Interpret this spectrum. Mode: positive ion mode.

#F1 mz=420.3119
tall [>20%] | 147.1168 [C11H15+] / 402.3009 [C25H40NO3+] / 403.3034 / 420.3113 [C25H42NO4+ (precursor)]
medium [5-20%] | 95.0888 / 105.0723 / 107.0863 [C8H11+] / 109.1014 [C8H13+] / 119.0860 [C9H11+] / 123.0809 [C8H11O+] / 124.0437 / 133.1019 [C10H13+] / 135.0797 / 145.1021 [C11H13+] / 149.1307 / 157.1023 [C12H13+] / 159.1164 [C12H15+] / 161.1347 / 173.1333 [C13H17+] / 175.1113 [C12H15O+] / 177.1266 / 199.1485 [C15H19+] / 209.1341 [C16H17+] / 227.1437 [C16H19O+] / 349.2157 / 351.2345 / 369.2404 / 384.2963
C25H42NO4+; most likely C25H41NO4 as [M+H]+. No structure assigned. RT = 293 s

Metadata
Species: Mus musculus
Mass spectrometer: maXis
Preparation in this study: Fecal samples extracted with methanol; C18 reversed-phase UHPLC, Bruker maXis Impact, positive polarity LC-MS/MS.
Material: feces
Extract: methanol
Method: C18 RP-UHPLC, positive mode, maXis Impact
Data set: SEED Mouse Fecal
MassIVE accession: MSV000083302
